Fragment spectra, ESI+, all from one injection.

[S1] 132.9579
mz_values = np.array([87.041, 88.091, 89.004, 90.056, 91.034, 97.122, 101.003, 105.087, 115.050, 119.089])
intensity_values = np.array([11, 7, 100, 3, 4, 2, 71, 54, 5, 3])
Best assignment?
Reads as inorganic or metal-containing ion. A better scan would help confirm this. Confidence 0.73. Elutes at 10.1 min.

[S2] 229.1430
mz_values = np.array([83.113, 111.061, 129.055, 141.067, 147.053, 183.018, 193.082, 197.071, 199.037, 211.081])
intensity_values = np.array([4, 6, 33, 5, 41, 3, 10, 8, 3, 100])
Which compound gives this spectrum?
The ion is C12H21O4+. A better scan would help confirm this. Much of the strong signal is not assigned to this ion. Elutes at 10.1 min.

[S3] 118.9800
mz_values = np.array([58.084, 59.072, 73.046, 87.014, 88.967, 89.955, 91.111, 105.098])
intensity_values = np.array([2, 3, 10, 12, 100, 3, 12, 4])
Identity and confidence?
Reads as inorganic or metal-containing ion. A better scan would help confirm this. Confidence 0.78. Elutes at 10.1 min.

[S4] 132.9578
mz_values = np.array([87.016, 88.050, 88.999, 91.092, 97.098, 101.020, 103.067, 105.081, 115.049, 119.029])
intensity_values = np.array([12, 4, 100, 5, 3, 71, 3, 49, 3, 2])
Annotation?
Reads as inorganic or metal-containing ion. A better scan would help confirm this. Confidence 0.62. Elutes at 10.1 min.

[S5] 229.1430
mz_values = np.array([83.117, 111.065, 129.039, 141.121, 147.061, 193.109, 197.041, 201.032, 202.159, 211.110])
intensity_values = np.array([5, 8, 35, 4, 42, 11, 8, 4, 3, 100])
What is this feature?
The ion is C12H21O4+. A better scan would help confirm this. Much of the strong signal is not assigned to this ion. Elutes at 10.1 min.

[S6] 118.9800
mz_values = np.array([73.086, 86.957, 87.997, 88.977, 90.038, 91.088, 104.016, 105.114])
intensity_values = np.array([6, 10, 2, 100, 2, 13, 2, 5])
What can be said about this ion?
Reads as inorganic or metal-containing ion. A better scan would help confirm this. Confidence 0.78. Elutes at 10.1 min.

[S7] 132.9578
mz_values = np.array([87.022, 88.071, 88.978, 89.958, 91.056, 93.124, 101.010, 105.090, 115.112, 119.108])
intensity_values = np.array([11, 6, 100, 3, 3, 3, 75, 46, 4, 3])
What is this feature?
Reads as inorganic or metal-containing ion. A better scan would help confirm this. Confidence 0.71. Elutes at 10.1 min.

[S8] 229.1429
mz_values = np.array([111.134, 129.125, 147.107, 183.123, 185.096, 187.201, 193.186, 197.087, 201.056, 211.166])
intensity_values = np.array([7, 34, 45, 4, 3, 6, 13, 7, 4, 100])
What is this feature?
Best ion formula, uncertain: C12H21O4+. A better scan would help confirm this. Much of the strong signal is not assigned to this ion. Elutes at 10.1 min.

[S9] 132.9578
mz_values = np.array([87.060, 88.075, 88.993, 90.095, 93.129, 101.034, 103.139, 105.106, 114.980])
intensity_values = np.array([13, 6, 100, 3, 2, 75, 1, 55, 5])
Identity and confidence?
Reads as inorganic or metal-containing ion. A better scan would help confirm this. Confidence 0.70. Elutes at 10.1 min.

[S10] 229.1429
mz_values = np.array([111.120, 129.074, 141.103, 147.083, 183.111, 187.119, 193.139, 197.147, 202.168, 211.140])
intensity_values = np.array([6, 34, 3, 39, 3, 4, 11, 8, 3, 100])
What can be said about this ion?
Best ion formula, uncertain: C12H21O4+. A better scan would help confirm this. Much of the strong signal is not assigned to this ion. Elutes at 10.1 min.

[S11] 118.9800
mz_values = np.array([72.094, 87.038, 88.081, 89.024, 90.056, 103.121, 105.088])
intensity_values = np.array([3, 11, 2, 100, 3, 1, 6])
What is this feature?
Reads as inorganic or metal-containing ion. A better scan would help confirm this. Confidence 0.78. Elutes at 10.1 min.

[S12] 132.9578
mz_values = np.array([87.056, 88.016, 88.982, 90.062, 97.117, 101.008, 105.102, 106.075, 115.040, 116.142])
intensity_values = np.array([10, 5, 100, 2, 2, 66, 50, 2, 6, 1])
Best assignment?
Reads as inorganic or metal-containing ion. A better scan would help confirm this. Confidence 0.70. Elutes at 10.1 min.

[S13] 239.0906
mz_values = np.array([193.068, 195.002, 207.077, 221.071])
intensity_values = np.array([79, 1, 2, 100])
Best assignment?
Best ion formula, uncertain: C12H15O5+. A better scan would help confirm this. Much of the strong signal is not assigned to this ion. Elutes at 10.1 min.

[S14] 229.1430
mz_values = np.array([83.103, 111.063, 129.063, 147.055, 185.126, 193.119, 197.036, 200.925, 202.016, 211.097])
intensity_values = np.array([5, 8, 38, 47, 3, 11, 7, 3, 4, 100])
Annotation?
The ion is C12H21O4+. A better scan would help confirm this. Much of the strong signal is not assigned to this ion. Elutes at 10.1 min.

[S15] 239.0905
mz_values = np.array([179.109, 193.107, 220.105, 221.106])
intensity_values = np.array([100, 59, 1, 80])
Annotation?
Best ion formula, uncertain: C12H15O5+. A better scan would help confirm this. Much of the strong signal is not assigned to this ion. Elutes at 10.2 min.

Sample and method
Sample origin: Homo sapiens
Instrument: LTQ Orbitrap Velos (Thermo Scientific)
Sample: material: maternal plasma
Title: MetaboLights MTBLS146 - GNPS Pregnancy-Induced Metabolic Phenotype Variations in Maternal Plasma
Tags: Homo sapiens
